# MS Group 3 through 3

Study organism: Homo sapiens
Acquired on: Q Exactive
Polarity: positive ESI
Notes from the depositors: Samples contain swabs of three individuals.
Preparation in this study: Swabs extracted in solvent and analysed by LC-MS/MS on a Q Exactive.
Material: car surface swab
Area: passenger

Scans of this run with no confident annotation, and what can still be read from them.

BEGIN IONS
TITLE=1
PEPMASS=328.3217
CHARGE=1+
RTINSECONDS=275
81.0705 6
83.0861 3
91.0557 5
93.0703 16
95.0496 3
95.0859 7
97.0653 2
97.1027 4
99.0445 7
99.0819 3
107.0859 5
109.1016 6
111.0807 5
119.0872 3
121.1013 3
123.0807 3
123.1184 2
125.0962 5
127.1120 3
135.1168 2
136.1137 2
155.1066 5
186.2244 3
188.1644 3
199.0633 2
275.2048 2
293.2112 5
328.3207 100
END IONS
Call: Low-mass fragments fit 127.1120 C8H15O+, 125.0962 C8H13O+, 123.0807 C8H11O+, 121.1013 C9H13+, 111.0807 C7H11O+, 109.1016 C8H13+, 107.0859 C8H11+, 99.0445 C5H7O2+, 97.0653 C6H9O+, 95.0859 C7H11+, 95.0496 C6H7O+, 93.0703 C7H9+, 83.0861 C6H11+, 81.0705 C6H9+. Tentative formulas, best first: C20H42NO2+ (score 0.49, explains 77%). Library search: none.

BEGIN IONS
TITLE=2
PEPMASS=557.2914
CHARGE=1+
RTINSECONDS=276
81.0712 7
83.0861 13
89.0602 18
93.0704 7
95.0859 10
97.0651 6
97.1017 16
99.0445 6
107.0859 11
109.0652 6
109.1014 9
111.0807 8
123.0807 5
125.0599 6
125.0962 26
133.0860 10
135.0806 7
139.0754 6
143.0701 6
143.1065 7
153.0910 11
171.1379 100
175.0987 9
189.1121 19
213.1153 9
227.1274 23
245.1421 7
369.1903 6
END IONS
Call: Low-mass fragments fit 135.0806 C9H11O+, 125.0962 C8H13O+, 125.0599 C7H9O2+, 123.0807 C8H11O+, 111.0807 C7H11O+, 109.1014 C8H13+, 109.0652 C7H9O+, 107.0859 C8H11+, 99.0445 C5H7O2+, 97.1017 C7H13+, 97.0651 C6H9O+, 95.0859 C7H11+, 93.0704 C7H9+, 89.0602 C4H9O2+, 83.0861 C6H11+. Tentative formulas, best first: C23H45N2O13+ (score 0.18, explains 96%). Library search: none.

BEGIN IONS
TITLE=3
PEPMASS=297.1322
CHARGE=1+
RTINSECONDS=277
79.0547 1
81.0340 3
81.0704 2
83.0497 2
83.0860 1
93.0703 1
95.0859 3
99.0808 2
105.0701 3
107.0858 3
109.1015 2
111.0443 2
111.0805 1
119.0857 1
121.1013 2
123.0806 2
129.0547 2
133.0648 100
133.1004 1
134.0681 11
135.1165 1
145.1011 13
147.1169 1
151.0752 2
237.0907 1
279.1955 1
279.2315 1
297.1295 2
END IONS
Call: C15H21O6+; most likely C15H20O6 as [M+H]+. No structure assigned.
Peak formulas, by exact mass: 133.0648: C9H9O+ (C6H12O5 lost); 145.1011: C11H13+ (C4H8O6 lost)

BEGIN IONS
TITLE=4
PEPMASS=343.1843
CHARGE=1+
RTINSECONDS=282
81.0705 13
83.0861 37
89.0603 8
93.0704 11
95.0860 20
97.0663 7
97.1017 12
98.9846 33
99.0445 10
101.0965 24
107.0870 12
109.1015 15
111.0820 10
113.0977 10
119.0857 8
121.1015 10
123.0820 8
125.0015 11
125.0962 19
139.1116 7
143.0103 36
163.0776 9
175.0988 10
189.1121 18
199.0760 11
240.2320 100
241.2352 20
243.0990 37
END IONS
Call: Low-mass fragments fit 125.0962 C8H13O+, 121.1015 C9H13+, 119.0857 C9H11+, 109.1015 C8H13+, 101.0965 C6H13O+, 99.0445 C5H7O2+, 97.1017 C7H13+, 95.0860 C7H11+, 93.0704 C7H9+, 89.0603 C4H9O2+, 83.0861 C6H11+, 81.0705 C6H9+. No confident formula. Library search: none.

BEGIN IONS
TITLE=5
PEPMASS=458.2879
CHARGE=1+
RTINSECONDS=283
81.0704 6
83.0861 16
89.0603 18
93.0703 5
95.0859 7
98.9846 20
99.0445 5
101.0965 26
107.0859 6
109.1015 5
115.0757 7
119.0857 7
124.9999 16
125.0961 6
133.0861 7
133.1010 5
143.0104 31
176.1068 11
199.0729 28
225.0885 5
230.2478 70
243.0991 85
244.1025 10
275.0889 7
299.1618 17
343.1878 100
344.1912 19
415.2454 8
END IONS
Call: Low-mass fragments fit 125.0961 C8H13O+, 119.0857 C9H11+, 115.0757 C6H11O2+, 109.1015 C8H13+, 107.0859 C8H11+, 101.0965 C6H13O+, 95.0859 C7H11+, 93.0703 C7H9+, 89.0603 C4H9O2+, 83.0861 C6H11+, 81.0704 C6H9+. Tentative formulas, best first: C20H45NO8P+ (score 0.10, explains 95%). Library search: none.

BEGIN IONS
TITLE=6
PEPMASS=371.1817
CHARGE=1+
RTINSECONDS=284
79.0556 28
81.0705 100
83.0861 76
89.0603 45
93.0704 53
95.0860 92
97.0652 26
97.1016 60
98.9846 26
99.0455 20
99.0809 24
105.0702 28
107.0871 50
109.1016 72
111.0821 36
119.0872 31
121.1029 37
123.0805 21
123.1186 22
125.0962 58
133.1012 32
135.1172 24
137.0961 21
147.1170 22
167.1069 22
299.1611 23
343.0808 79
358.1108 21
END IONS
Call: Tentative composition C20H28NaO5+.
Peak formulas, by exact mass: 81.0705: C6H9+; 83.0861: C6H11+; 93.0704: C7H9+; 95.0860: C7H11+; 97.0652: C6H9O+; 97.1016: C7H13+; 99.0809: C6H11O+; 105.0702: C8H9+; 109.1016: C8H13+; 123.0805: C8H11O+; 125.0962: C8H13O+; 135.1172: C10H15+; 137.0961: C9H13O+; 147.1170: C11H15+; 167.1069: C10H15O2+; 299.1611: C17H24NaO3+ (C3H4O2 lost)

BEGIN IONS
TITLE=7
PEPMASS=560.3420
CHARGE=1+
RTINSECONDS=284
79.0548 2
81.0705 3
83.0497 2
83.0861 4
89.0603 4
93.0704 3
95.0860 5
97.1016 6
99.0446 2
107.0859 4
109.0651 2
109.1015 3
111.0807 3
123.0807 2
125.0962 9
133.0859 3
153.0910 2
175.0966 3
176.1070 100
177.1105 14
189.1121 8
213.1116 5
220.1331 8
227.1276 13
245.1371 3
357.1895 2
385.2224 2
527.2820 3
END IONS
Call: Tentative composition C28H50NO10+. Another ion of the same compound would help confirm this.
Peak formulas, by exact mass: 83.0861: C6H11+; 89.0603: C4H9O2+; 95.0860: C7H11+; 97.1016: C7H13+; 125.0962: C8H13O+; 176.1070: C11H14NO+; 189.1121: C9H17O4+; 213.1116: C11H17O4+; 220.1331: C13H18NO2+; 227.1276: C12H19O4+

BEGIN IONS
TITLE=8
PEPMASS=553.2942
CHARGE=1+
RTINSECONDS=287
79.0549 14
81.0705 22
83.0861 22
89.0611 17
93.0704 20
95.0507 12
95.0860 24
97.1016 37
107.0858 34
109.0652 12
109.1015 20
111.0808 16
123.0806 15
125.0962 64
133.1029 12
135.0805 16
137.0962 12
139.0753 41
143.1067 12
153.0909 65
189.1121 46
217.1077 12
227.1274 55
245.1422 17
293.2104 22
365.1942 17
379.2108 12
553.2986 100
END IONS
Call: Low-mass fragments fit 143.1067 C8H15O2+, 137.0962 C9H13O+, 135.0805 C9H11O+, 125.0962 C8H13O+, 123.0806 C8H11O+, 111.0808 C7H11O+, 109.1015 C8H13+, 109.0652 C7H9O+, 107.0858 C8H11+, 97.1016 C7H13+, 95.0860 C7H11+, 93.0704 C7H9+, 83.0861 C6H11+, 81.0705 C6H9+, 79.0549 C6H7+. Tentative formulas, best first: C28H45N2O7S+ (score 0.16, explains 92%). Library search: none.
